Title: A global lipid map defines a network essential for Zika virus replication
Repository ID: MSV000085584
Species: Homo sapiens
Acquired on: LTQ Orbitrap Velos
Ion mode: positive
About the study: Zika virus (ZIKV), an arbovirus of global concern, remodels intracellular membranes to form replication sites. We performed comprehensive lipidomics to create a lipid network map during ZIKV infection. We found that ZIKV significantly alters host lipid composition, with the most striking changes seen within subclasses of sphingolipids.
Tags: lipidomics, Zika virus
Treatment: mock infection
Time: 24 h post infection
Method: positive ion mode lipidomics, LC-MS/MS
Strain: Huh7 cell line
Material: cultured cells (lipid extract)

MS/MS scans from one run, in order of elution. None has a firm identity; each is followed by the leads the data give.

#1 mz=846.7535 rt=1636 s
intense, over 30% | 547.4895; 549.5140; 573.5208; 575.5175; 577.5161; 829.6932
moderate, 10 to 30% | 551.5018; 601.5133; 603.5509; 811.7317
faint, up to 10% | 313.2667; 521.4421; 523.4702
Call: Ion formula probably C53H100NO6+.

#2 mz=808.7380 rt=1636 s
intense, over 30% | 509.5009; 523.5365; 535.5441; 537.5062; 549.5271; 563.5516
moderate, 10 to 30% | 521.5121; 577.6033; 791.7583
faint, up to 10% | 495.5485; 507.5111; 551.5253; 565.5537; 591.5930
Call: Ion formula probably C50H98NO6+. This scan alone may not settle the call.

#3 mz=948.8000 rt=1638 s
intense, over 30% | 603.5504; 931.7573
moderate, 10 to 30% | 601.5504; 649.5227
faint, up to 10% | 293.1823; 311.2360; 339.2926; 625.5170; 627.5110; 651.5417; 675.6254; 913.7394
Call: Ion formula probably C61H106NO6+.
Annotated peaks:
  625.5170 = C41H69O4+
  603.5504 = C43H71O+
  311.2360 = C22H31O+

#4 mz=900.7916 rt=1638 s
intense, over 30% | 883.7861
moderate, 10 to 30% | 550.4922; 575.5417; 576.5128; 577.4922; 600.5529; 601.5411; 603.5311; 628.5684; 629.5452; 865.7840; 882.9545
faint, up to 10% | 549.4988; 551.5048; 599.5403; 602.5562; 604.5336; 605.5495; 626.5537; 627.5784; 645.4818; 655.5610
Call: Ion formula probably C57H104NO6+. The selected precursor is its M+2 isotope peak.

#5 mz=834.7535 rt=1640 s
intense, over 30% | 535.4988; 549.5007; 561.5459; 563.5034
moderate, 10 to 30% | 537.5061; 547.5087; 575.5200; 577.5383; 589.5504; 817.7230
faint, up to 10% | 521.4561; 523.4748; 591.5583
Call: Composition C52H100NO6+; not identified further.

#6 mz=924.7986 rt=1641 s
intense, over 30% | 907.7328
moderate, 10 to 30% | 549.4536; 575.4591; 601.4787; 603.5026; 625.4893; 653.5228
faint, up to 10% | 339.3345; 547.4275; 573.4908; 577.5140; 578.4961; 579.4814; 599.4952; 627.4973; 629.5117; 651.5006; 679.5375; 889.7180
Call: Ion formula probably C59H106NO6+. Much of the strong signal is not assigned to this ion.

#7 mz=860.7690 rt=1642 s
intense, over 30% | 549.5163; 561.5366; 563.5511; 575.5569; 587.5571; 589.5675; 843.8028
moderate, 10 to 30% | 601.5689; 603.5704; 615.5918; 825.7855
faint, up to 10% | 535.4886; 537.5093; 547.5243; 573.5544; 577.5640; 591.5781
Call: Composition C54H102NO6+; not identified further. This scan alone may not settle the call.

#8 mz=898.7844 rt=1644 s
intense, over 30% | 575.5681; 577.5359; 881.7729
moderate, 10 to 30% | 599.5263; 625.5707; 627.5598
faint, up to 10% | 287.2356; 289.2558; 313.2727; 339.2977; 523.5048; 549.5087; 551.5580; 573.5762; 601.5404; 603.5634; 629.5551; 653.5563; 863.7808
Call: Ion formula probably C57H104NO6+.

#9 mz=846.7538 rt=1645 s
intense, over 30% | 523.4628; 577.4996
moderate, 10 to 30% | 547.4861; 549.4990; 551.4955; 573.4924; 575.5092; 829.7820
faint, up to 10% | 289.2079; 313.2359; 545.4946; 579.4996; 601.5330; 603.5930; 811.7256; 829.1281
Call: Composition C53H100NO6+; not identified further.

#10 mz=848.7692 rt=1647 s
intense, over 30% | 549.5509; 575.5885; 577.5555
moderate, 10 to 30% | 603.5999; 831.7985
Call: Ion formula probably C53H102NO6+. This scan alone may not settle the call.

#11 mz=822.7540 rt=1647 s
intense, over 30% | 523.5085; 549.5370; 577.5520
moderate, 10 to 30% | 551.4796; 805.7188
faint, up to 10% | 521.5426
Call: Composition C51H100NO6+; not identified further. This scan alone may not settle the call.

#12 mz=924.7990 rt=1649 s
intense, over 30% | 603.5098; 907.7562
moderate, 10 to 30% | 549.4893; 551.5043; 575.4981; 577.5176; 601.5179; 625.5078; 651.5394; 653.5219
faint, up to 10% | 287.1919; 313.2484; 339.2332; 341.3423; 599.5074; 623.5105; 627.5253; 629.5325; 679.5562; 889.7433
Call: Composition C59H106NO6+; not identified further.

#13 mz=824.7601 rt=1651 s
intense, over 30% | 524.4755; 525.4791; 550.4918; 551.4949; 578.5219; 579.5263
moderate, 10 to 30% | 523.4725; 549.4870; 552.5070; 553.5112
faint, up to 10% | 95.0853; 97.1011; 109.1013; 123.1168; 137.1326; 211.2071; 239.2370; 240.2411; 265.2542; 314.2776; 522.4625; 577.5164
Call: Composition C51H100NO6+; not identified further. The selected precursor is its M+2 isotope peak.

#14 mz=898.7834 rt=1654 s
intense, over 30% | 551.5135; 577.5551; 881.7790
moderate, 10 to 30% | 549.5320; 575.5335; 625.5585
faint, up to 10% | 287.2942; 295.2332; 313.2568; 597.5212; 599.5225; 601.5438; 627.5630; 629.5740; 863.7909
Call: Ion formula probably C57H104NO6+.

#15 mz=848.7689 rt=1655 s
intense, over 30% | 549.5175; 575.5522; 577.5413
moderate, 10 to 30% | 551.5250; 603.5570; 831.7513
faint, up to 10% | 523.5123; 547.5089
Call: Composition C53H102NO6+; not identified further. This scan alone may not settle the call.
